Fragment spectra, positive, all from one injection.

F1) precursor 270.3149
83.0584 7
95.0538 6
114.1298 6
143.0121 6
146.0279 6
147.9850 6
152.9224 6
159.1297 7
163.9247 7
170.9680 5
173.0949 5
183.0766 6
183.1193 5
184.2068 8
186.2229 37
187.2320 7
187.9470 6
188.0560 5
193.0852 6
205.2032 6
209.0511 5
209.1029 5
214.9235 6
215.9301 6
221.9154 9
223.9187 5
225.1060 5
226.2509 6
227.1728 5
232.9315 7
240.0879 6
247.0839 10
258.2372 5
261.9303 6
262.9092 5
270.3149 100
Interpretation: Tentative composition C18H40N+. Eluted at 374 s.

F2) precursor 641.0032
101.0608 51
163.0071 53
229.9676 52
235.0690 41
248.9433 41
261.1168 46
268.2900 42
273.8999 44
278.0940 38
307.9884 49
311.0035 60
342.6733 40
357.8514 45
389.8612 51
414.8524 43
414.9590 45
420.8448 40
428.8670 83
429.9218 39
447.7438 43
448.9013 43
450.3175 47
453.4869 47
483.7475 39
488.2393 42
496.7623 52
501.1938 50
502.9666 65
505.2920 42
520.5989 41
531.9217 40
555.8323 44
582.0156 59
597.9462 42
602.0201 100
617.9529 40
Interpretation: Likely inorganic or metal-containing ion. (p = 0.65). Eluted at 268 s.

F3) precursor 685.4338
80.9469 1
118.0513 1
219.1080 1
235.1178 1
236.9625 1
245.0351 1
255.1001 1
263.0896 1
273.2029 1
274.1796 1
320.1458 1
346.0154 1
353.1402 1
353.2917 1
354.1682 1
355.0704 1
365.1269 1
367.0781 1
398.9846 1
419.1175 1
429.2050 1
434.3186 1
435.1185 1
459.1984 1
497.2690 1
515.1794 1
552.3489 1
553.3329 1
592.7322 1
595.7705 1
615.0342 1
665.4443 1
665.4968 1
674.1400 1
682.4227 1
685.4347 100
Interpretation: Composition C42H63NaO4P+; not identified further. This ion alone may not settle the call. Eluted at 475 s.

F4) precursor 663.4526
136.0623 10
137.0609 11
184.0890 10 C13H12O+•
201.1344 9
307.1002 9
329.7672 9
329.8827 9
330.1969 10
375.2469 13
383.2058 10
399.3304 9
414.8231 12
439.2032 48 C26H32O4P+
440.2069 27
442.8237 9
452.2561 9
456.7993 11
482.8082 10
487.0456 9
488.7976 10
495.2656 89 C30H40O4P+
496.2731 30 C30H41O4P+•
497.2712 13
505.1984 10
547.2659 10
551.1699 9
551.3286 100 C34H48O4P+
552.3322 20
552.8746 11
553.3448 18 C34H50O4P+
589.1227 10
606.9093 10
607.3889 23 C38H56O4P+ loss of C4H8
607.4579 12
608.3848 33
663.4520 34 precursor
Interpretation: Tentatively Tris(2,4-di-tert-butylphenyl)phosphate, CC(C)(C)c1ccc(OP(=O)(Oc2ccc(C(C)(C)C)cc2C(C)(C)C)Oc2ccc(C(C)(C)C)cc2C(C)(C)C)c(C(C)(C)C)c1 or a related isomer (C42H63O4P, [M+H]+). Likely class: Organic phosphoric acids and derivatives. (p = 0.58). Eluted at 459 s.
Candidates for C42H63O4P [M+H]+, with the chance of each: Tris(2,4-di-tert-butylphenyl)phosphate, CC(C)(C)c1ccc(OP(=O)(Oc2ccc(C(C)(C)C)cc2C(C)(C)C)Oc2ccc(C(C)(C)C)cc2C(C)(C)C)c(C(C)(C)C)c1 (43%); something else (57%)

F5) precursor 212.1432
77.9473 4
80.8951 4
91.0529 8
92.0509 10
93.0586 8
103.0547 5 C8H7+
107.0832 4
114.9510 4
119.0123 4
119.0754 3
119.9227 4
120.0811 100 C8H10N+ loss of C7H8
121.0849 10
126.0262 4
141.0718 4
143.0687 4
151.0712 4
152.9447 4
153.0695 6 C12H9+ loss of C3H9N
158.9293 4
159.0720 4
161.0134 4
167.0737 6
168.0780 14
168.9227 4
169.0623 3
169.0893 16 C12H11N+•
170.0961 17 C12H12N+ loss of C3H6
170.9669 4
171.1003 12
181.0512 4
196.1188 4
197.1344 6
201.9698 4
206.1069 4
212.1430 59 precursor
Interpretation: C15H18N+; most likely C15H17N as [M+H]+. No structure assigned. (p = 0.90). Eluted at 432 s.
Candidates for C15H17N [M+H]+, with the chance of each: N-phenyl-4-propan-2-ylaniline, CC(C)c1ccc(Nc2ccccc2)cc1 (15%); something else (85%)

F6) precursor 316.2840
81.0704 7 C6H9+
87.9007 6
88.0774 18
89.0751 12
95.0859 7 C7H11+
101.9501 10
105.0340 8
105.0732 8
106.0862 37 C4H12NO2+
107.0894 11
108.0915 7
109.0996 6
119.0904 6
124.9907 7
149.0576 11
155.0636 7
155.0809 7
160.0865 7
175.1461 6
185.0910 11
186.9156 6
188.9239 8
200.1124 8
201.1317 7
212.9174 9
220.0566 7
225.9221 7
231.1752 7
253.8983 7
255.0653 12
255.2307 100 C16H31O2+ loss of C2H7NO
256.2366 16
256.9291 9
263.9255 7
276.9120 7
305.8787 8
Interpretation: C18H38NO3+; most likely C18H37NO3 as [M+H]+. No structure assigned. (p = 0.72). Eluted at 371 s.
Candidates for C18H37NO3 [M+H]+, with the chance of each: N,N-bis(2-hydroxyethyl)tetradecanamide, CCCCCCCCCCCCCC(=O)N(CCO)CCO (30%); something else (70%)

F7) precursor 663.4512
115.0880 6
191.2094 6
194.1204 7
198.8573 6
237.1492 6
276.3366 5
294.2200 6
301.2066 6
357.2314 11
359.0446 6
364.2918 6
383.1345 14
384.1477 10 C22H25O4P+•
408.8807 6
439.2023 36 C26H32O4P+
440.2023 35
441.2078 10
466.0609 8
495.2647 100 C30H40O4P+
496.2679 34
496.3337 7
497.2771 14
497.3076 9
522.7693 6
529.0878 6
551.3290 70 C34H48O4P+
552.3329 41 C34H49O4P+•
552.4042 8
553.3277 10
559.4799 7
607.3898 41 C38H56O4P+ loss of C4H8
608.2665 6
608.3945 20
609.3983 10
622.0453 10
663.4510 19 precursor
Interpretation: Likely Tris(2,4-di-tert-butylphenyl)phosphate, CC(C)(C)c1ccc(OP(=O)(Oc2ccc(C(C)(C)C)cc2C(C)(C)C)Oc2ccc(C(C)(C)C)cc2C(C)(C)C)c(C(C)(C)C)c1 (C42H63O4P, [M+H]+). Likely class: Organic phosphoric acids and derivatives. (p = 0.80). Eluted at 477 s.
Candidates for C42H63O4P [M+H]+, with the chance of each: Tris(2,4-di-tert-butylphenyl)phosphate, CC(C)(C)c1ccc(OP(=O)(Oc2ccc(C(C)(C)C)cc2C(C)(C)C)Oc2ccc(C(C)(C)C)cc2C(C)(C)C)c(C(C)(C)C)c1 (80%); something else (20%)

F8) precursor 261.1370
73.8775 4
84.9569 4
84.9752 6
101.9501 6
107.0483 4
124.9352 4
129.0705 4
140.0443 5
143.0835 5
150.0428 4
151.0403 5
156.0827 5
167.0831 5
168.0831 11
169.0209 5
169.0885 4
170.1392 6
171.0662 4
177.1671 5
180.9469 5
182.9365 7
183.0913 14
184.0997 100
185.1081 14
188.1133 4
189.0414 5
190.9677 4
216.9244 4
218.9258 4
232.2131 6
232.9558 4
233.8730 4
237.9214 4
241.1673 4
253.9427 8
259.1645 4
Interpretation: Ranked ion formulas (unconfirmed): C18H17N2+ (score 0.12, explains 30%). Eluted at 411 s.

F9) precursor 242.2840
69.9135 4
82.9207 4
95.0887 4
97.0272 4
100.0561 5
100.1117 30 C6H14N+
101.1135 5
105.0686 4
107.0502 4
108.0914 4
109.1002 4
113.0619 4
128.1439 4
129.0771 4
130.1597 10 C8H20N+
130.9744 5
131.0001 4
142.0793 4
142.1584 100 C9H20N+
143.1636 16
158.0806 4
170.0661 4
171.9615 4
180.9655 5
184.2058 26 C12H26N+ loss of C4H10
186.2216 56 C12H28N+ loss of C4H8
187.2256 4
189.1287 4
194.9160 4
195.0715 4
199.9323 4
200.9511 6
207.0410 4
223.0716 4
239.9435 4
242.2854 72 precursor
Interpretation: Composition C16H36N+; not identified further. Likely class: Organonitrogen compounds. This scan alone may not settle the call. (p = 0.98). Eluted at 294 s.

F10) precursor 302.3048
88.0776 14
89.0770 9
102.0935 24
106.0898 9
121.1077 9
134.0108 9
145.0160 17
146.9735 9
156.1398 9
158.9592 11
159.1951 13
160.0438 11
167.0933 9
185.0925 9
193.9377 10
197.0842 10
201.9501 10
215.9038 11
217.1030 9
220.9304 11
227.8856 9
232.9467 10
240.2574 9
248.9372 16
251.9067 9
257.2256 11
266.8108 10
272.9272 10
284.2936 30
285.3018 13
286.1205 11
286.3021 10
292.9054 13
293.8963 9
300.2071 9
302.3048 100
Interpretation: Tentative composition C18H40NO2+. Some main peaks are unassigned, so the spectrum may be mixed. Eluted at 360 s.

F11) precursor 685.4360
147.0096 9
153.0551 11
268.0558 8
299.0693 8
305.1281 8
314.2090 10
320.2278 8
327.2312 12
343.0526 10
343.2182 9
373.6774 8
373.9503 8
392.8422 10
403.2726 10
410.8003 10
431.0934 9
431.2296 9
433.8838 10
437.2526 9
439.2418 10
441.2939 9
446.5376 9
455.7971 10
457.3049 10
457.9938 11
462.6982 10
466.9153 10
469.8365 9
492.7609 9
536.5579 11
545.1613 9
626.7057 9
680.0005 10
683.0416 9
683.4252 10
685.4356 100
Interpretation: Composition C42H63NaO4P+; not identified further. This ion alone may not settle the call. Eluted at 458 s.

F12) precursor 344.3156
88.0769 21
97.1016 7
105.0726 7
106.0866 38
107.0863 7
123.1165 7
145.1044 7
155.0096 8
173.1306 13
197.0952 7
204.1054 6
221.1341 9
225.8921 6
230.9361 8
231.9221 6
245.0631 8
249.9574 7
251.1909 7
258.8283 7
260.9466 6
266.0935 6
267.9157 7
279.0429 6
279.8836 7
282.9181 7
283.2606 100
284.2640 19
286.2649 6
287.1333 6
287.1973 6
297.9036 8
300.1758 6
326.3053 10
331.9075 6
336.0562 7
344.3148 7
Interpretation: C20H42NO3+; most likely C20H41NO3 as [M+H]+. No structure assigned. Eluted at 407 s.

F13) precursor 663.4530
115.0895 9
147.0795 8 C10H11O+
158.9566 8
165.1281 8 C11H17O+
188.1459 10
205.1120 9
214.1721 11 C16H22+•
231.9918 8
248.2162 8
269.1406 9
301.1513 10
305.0829 9
307.1976 12
345.0362 8
355.2152 17
357.8439 8
373.3469 8 C26H45O+
374.3039 10
383.1487 11
395.3637 8
415.8033 11
439.2036 32 C26H32O4P+
457.3005 10
467.5554 8
495.2652 100 C30H40O4P+
496.2661 39
516.0280 8
517.7318 9
551.3271 52 C34H48O4P+
551.3937 11
552.3289 17
553.3433 12 C34H50O4P+
607.3934 22 C38H56O4P+ loss of C4H8
608.3915 10
621.0602 8
663.4572 29 precursor
Interpretation: Likely Tris(2,4-di-tert-butylphenyl)phosphate, CC(C)(C)c1ccc(OP(=O)(Oc2ccc(C(C)(C)C)cc2C(C)(C)C)Oc2ccc(C(C)(C)C)cc2C(C)(C)C)c(C(C)(C)C)c1 or a close isomer (C42H63O4P, [M+H]+). Likely class: Organic phosphoric acids and derivatives. (p = 0.75). Eluted at 461 s.
Candidates for C42H63O4P [M+H]+, with the chance of each: Tris(2,4-di-tert-butylphenyl)phosphate, CC(C)(C)c1ccc(OP(=O)(Oc2ccc(C(C)(C)C)cc2C(C)(C)C)Oc2ccc(C(C)(C)C)cc2C(C)(C)C)c(C(C)(C)C)c1 (43%); tris(2,6-ditert-butylphenyl) phosphate, CC(C)(C)c1cccc(C(C)(C)C)c1OP(=O)(Oc1c(C(C)(C)C)cccc1C(C)(C)C)Oc1c(C(C)(C)C)cccc1C(C)(C)C (6%); something else (51%)

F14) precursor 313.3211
95.0868 7
98.9754 7
111.1174 12 C8H15+
117.9952 9
121.1098 7
123.1132 7
149.0579 7
161.1017 7
170.9673 7
172.0868 8
173.0452 10
183.1193 7
201.0612 7
203.0306 7
209.1316 7
211.0679 12
211.2118 8
219.9269 8
220.9392 7
224.9402 7
225.1251 8
230.8881 7
231.2054 8
241.9612 8
252.2255 8
258.9052 7
268.2628 100 C17H34NO+ loss of C2H7N
269.1603 10
269.2680 20
272.9238 7
277.9085 8
290.8872 7
300.8963 8
301.9143 7
311.2070 7
313.3230 21 precursor
Interpretation: Tentative composition C19H41N2O+. (p = 0.78). Eluted at 361 s.

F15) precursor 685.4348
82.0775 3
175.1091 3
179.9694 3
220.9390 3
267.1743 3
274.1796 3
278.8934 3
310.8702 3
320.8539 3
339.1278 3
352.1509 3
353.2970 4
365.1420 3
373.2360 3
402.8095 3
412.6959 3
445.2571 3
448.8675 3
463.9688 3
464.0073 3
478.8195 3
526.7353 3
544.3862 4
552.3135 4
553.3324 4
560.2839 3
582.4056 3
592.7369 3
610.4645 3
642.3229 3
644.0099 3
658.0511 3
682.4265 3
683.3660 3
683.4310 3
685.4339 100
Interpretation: Tentative composition C42H63NaO4P+. This ion alone may not settle the call. Eluted at 474 s.

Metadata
Instrument: maXis
Study design: Bacterial isolates from the International Space Station were extracted with 50% methanol and profiled by C18 LC-MS/MS in positive mode. The study pairs metabolomic data with metagenomes of each isolate. Runs include isolate samples, solvent and resuspension buffer blanks.
Sample metadata: method: C18 reversed phase, positive mode, maXis Impact; run type: blank
Dataset: Metabolome vs Metagenome Project
